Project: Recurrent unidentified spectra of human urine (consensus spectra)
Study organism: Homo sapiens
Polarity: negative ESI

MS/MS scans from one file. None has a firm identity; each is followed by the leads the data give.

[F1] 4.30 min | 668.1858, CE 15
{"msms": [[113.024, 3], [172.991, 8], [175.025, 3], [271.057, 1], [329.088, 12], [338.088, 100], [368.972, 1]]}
Formula candidates: C30H38NO12S2- (score 0.32, explains 100%). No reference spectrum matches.

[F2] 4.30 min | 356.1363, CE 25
{"msms": [[72.009, 1, "C2H2NO2-"], [113.024, 1, "C5H5O3-"], [172.991, 7], [173.995, 2], [174.987, 1], [177.056, 1, "C10H9O3- (loss of C6H13NO5)"], [194.082, 6, "C10H12NO3- (loss of C6H10O5)"], [243.030, 1, "C13H7O5- (loss of C3H15NO3)"], [269.909, 1], [276.973, 1], [338.124, 1, "C16H20NO7- (loss of H2O)"], [339.109, 1, "C16H19O8- (loss of NH3)"], [356.135, 100, "C16H22NO8- (precursor)"]]}
Ion C16H22NO8-, likely [M-H]- of C16H23NO8; structure open.

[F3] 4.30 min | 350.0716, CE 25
{"msms": [[79.957, 1], [80.965, 3, "HO3S-"], [128.035, 1, "C5H6NO3-"], [172.991, 2, "C6H5O4S- (loss of C10H11NO2)"], [173.995, 1], [211.988, 1], [230.013, 1, "C8H8NO5S- (loss of C8H8O)"], [263.965, 1], [270.114, 11, "C16H16NO3- (loss of SO3)"], [271.029, 1, "C11H11O6S- (loss of C5H5N)"], [282.093, 1], [282.977, 1], [304.017, 2], [350.071, 100, "C16H16NO6S- (precursor)"]]}
Ion C16H16NO6S-, likely [M-H]- of C16H17NO6S; structure open.

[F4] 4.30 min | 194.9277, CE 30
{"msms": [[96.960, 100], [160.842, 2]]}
Reads as inorganic or metal-containing ion. A better scan would help confirm this.

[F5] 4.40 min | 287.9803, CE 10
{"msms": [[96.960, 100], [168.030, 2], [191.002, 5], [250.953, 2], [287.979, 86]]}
Reads as inorganic or metal-containing ion. A better scan would help confirm this.

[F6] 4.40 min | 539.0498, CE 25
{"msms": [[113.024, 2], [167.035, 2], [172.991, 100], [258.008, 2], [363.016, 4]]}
Formula candidates: C17H21N2O14P2- (score 0.18, explains 100%). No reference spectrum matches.

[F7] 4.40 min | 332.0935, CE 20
{"msms": [[73.040, 3], [85.040, 2], [99.020, 2], [103.051, 8, "C3H7N2O2-"], [110.025, 11, "C5H4NO2-"], [113.024, 4], [136.040, 1], [137.035, 2], [148.044, 6, "C5H10NO2S- (loss of C7H8N2O4)"], [153.030, 3], [155.046, 17, "C6H7N2O3- (loss of C6H11NO3S)"], [165.031, 5, "C7H5N2O3- (loss of C5H13NO3S)"], [172.991, 8, "C6H5O4S- (loss of C6H13N3O2)"], [183.041, 2], [184.044, 4], [185.057, 3], [210.088, 1], [215.086, 2], [228.034, 100, "C9H10NO4S- (loss of C3H8N2O2)"], [240.081, 1], [258.092, 7, "C10H16N3O3S- (loss of C2H2O3)"], [270.092, 3], [302.082, 19, "C11H16N3O5S- (loss of CH2O)"], [303.937, 1], [314.082, 10, "C12H16N3O5S- (loss of H2O)"], [332.092, 31, "C12H18N3O6S- (precursor)"]]}
Ion C12H18N3O6S-, likely [M-H]- of C12H19N3O6S; structure open. Class: Carboxylic acids and derivatives.

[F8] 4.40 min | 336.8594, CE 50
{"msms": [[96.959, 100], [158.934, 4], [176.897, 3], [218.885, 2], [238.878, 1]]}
Reads as inorganic or metal-containing ion.
